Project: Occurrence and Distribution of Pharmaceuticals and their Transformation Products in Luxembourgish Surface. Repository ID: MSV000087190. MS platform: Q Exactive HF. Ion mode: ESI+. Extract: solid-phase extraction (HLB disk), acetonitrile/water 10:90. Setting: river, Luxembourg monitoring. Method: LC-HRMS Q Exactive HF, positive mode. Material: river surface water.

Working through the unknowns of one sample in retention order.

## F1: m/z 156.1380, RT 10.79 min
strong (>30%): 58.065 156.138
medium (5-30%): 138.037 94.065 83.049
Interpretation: Tentatively Triacetonamine, CC1(C)CC(=O)CC(C)(C)N1 or a related isomer (C9H17NO, [M+H]+).
Ranked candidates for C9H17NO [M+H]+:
44% Triacetonamine, CC1(C)CC(=O)CC(C)(C)N1
56% none of these
Fragment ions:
156.138: C9H18NO+ precursor
94.065: C6H8N+ (loss of C3H10O)
83.049: C5H7O+ (loss of C4H11N)
58.065: C3H8N+ (loss of C6H10O)

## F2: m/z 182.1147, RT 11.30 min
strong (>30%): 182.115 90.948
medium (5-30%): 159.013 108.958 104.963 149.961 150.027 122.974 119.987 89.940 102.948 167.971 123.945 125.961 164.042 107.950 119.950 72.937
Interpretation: The ion is C8H17NNaO2+. This ion alone may not settle the call.

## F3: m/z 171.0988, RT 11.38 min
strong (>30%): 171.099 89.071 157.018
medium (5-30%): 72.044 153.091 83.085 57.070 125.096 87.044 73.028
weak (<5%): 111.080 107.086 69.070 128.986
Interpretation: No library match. Formula: undetermined. Small ions: 57.070 C4H9+.

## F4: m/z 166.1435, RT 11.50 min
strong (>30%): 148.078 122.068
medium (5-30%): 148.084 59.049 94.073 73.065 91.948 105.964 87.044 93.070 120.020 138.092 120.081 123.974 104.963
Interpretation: Tentative composition C7H20NO3+. This spectrum alone may not be enough to confirm it.

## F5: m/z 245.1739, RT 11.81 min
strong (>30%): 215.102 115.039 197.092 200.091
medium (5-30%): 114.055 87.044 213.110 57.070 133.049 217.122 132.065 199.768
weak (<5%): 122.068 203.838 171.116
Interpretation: Tentative composition C13H25O4+.

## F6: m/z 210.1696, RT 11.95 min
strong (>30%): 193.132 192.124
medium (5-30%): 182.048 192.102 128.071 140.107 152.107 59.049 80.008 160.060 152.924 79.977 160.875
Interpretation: Tentative composition C9H24NO4+. This ion alone may not settle the call.

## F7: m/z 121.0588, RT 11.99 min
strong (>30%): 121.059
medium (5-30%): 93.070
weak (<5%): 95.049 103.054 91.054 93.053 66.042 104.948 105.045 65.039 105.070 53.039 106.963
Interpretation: Tentative composition C6H6N3+. The selected precursor is its M+1 isotope peak.

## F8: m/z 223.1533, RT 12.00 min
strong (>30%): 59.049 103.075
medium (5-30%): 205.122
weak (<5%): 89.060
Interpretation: Tentatively Tetraglyme, COCCOCCOCCOCCOC (C10H22O5, [M+H]+). Class: Organooxygen compounds.
Ranked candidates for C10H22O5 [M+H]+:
64% Tetraglyme, COCCOCCOCCOCCOC
36% none of these
Fragment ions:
103.075: C5H11O2+ (loss of C5H12O3)
89.060: C4H9O2+ (loss of C6H14O3)
59.049: C3H7O+ (loss of C7H16O4)

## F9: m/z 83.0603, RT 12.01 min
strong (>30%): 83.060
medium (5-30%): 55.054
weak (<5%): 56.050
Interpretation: Ion C4H7N2+, likely [M+H]+ of C4H6N2; structure open.

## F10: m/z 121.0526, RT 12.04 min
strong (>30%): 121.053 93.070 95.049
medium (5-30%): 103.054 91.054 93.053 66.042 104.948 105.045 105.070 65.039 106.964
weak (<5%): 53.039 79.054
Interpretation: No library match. Formula: undetermined. Small ions: 91.054 C7H7+, 79.054 C6H7+, 65.039 C5H5+, 53.039 C4H5+. Often a marker: 91.054 (benzyl or tropylium); isomers are possible.

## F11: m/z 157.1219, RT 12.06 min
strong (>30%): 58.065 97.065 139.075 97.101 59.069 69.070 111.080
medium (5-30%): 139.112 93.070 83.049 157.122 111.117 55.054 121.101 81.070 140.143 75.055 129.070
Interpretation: Ion C9H17O2+, likely [M+H]+ of C9H16O2; structure open.
Fragment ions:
157.122: C9H17O2+ precursor
139.112: C9H15O+ (loss of H2O)
121.101: C9H13+ (loss of 2 H2O)
111.117: C8H15+ (loss of CH2O2)
111.080: C7H11O+ (loss of C2H6O)
97.101: C7H13+ (loss of C2H4O2)
97.065: C6H9O+ (loss of C3H8O)
93.070: C7H9+ (loss of C2H8O2)
83.049: C5H7O+ (loss of C4H10O)
81.070: C6H9+ (loss of C3H8O2)
69.070: C5H9+ (loss of C4H8O2)
55.054: C4H7+ (loss of C5H10O2)

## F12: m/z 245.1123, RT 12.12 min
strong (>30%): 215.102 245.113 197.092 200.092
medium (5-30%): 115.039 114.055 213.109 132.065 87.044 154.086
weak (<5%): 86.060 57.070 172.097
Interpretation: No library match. Tentative formulas, best first: C10H17N2O5+ (score 0.84, explains 81%). If right, neutral C10H16N2O5, [M+H]+. If C10H17N2O5+: fragment formulas: 215.102 C9H15N2O4+, 200.092 C9H14NO4+, 197.092 C9H13N2O3+, 172.097 C8H14NO3+, 154.086 C8H12NO2+, 132.065 C5H10NO3+, 115.039 C5H7O3+, 114.055 C5H8NO2+, 87.044 C4H7O2+, 86.060 C4H8NO+, 57.070 C4H9+. Losses from the precursor: CH2O to 215.102, CH3NO to 200.092.

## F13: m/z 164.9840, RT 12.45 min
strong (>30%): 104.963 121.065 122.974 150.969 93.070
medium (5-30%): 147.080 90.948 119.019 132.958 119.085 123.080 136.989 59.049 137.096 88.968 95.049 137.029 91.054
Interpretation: Probably not a sample metabolite as such: iron adduct ion, FeC3H9O4+.

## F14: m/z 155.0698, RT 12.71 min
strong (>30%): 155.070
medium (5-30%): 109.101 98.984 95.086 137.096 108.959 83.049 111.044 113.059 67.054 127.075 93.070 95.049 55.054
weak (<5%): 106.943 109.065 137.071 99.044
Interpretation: Tentative composition C8H11O3+. May be an in-source fragment.

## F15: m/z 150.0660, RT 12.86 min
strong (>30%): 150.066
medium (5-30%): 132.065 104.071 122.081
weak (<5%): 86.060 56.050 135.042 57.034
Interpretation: Tentative composition C7H8N3O+.

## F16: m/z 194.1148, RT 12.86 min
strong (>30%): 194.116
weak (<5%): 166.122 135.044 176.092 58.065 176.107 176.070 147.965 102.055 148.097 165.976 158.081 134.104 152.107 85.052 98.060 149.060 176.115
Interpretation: The ion is C9H17NNaO2+. This ion alone may not settle the call.

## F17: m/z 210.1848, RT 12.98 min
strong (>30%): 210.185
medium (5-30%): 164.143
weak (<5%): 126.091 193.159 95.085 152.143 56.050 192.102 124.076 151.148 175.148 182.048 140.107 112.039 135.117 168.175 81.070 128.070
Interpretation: Tentative composition C13H24NO+.
Fragment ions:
210.185: C13H24NO+ precursor
193.159: C13H21O+ (loss of NH3)
175.148: C13H19+ (loss of H2O + NH3)
168.175: C11H22N+ (loss of C2H2O)
164.143: C11H18N+ (loss of C2H6O)
152.143: C10H18N+ (loss of C3H6O)
151.148: C11H19+ (loss of C2H5NO)
140.107: C8H14NO+ (loss of C5H10)
135.117: C10H15+ (loss of C3H9NO)
126.091: C7H12NO+ (loss of C6H12)
124.076: C7H10NO+ (loss of C6H14)
95.085: C7H11+ (loss of C6H13NO)
81.070: C6H9+ (loss of C7H15NO)
56.050: C3H6N+ (loss of C10H18O)

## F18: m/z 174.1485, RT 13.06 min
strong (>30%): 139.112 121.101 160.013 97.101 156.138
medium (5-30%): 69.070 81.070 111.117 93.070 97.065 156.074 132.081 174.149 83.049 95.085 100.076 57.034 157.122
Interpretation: Ion C9H20NO2+, likely [M+H]+ of C9H19NO2; structure open.
Fragment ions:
174.149: C9H20NO2+ precursor
157.122: C9H17O2+ (loss of NH3)
156.138: C9H18NO+ (loss of H2O)
139.112: C9H15O+ (loss of H2O + NH3)
121.101: C9H13+ (loss of 2 H2O + NH3)
111.117: C8H15+ (loss of CH5NO2)
100.076: C5H10NO+ (loss of C4H10O)
97.101: C7H13+ (loss of C2H7NO2)
97.065: C6H9O+ (loss of C3H11NO)
95.085: C7H11+ (loss of C2H9NO2)
93.070: C7H9+ (loss of C2H11NO2)
83.049: C5H7O+ (loss of C4H13NO)
81.070: C6H9+ (loss of C3H11NO2)
69.070: C5H9+ (loss of C4H11NO2)
57.034: C3H5O+ (loss of C6H15NO)

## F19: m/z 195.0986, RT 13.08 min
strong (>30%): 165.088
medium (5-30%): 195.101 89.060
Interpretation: Tentative composition C9H16NaO3+.
Fragment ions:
195.101: C9H16NaO3+ precursor
165.088: C8H14NaO2+ (loss of CH2O)
89.060: C4H9O2+ (loss of C5H7NaO)

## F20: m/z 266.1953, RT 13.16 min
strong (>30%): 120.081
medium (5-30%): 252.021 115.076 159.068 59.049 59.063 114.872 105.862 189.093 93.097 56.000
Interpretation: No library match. Tentative formulas, best first: C12H28NO5+ (score 0.23, explains 41%). Small ions: 120.081 C8H10N+, 59.049 C3H7O+. Often a marker: 120.081 (phenylalanine immonium); isomers are possible.

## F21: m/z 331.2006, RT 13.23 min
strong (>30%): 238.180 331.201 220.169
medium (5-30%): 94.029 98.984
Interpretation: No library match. Tentative formulas, best first: C19H27N2O3+ (score 0.58, explains 69%). If right, neutral C19H26N2O3, [M+H]+. If C19H27N2O3+: fragments: 238.180 C14H24NO2+, 220.169 C14H22NO+, 94.029 C5H4NO+.

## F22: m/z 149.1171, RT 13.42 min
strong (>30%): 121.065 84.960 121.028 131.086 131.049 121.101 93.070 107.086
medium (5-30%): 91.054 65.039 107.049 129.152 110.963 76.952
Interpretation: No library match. Formula: undetermined.

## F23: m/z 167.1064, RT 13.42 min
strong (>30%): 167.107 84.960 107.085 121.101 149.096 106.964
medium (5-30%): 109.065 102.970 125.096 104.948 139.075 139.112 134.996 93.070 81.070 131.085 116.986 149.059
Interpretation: The ion is C10H15O2+.
Fragment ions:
167.107: C10H15O2+ precursor
149.096: C10H13O+ (loss of H2O)
139.112: C9H15O+ (loss of CO)
139.075: C8H11O2+ (loss of C2H4)
131.085: C10H11+ (loss of 2 H2O)
125.096: C8H13O+ (loss of C2H2O)
121.101: C9H13+ (loss of CH2O2)
109.065: C7H9O+ (loss of C3H6O)
107.085: C8H11+ (loss of C2H4O2)
93.070: C7H9+ (loss of C3H6O2)
81.070: C6H9+ (loss of C4H6O2)

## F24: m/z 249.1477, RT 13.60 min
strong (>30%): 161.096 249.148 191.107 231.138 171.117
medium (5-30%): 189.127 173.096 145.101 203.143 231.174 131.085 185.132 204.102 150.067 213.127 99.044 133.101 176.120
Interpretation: The ion is C15H21O3+. A better scan would help confirm this.
Fragment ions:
249.148: C15H21O3+ precursor
231.138: C15H19O2+ (loss of H2O)
213.127: C15H17O+ (loss of 2 H2O)
203.143: C14H19O+ (loss of CH2O2)
191.107: C12H15O2+ (loss of C3H6O)
189.127: C13H17O+ (loss of C2H4O2)
185.132: C14H17+ (loss of CH2O2 + H2O)
173.096: C12H13O+ (loss of C3H8O2)
171.117: C13H15+ (loss of C2H6O3)
161.096: C11H13O+ (loss of C4H8O2)
150.067: C9H10O2+•
145.101: C11H13+ (loss of C4H8O3)
133.101: C10H13+ (loss of C5H8O3)
131.085: C10H11+ (loss of C5H10O3)
99.044: C5H7O2+ (loss of C10H14O)

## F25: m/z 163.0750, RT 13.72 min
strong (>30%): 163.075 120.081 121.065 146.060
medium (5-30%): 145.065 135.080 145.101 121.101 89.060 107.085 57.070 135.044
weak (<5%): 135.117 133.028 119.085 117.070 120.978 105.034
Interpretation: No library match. Formula: undetermined. Losses from the precursor: H2O to 145.065, CO to 135.080, C2H4 to 135.044, C2H2O to 121.065. Small ions: 119.085 C9H11+, 117.070 C9H9+, 107.085 C8H11+, 57.070 C4H9+.
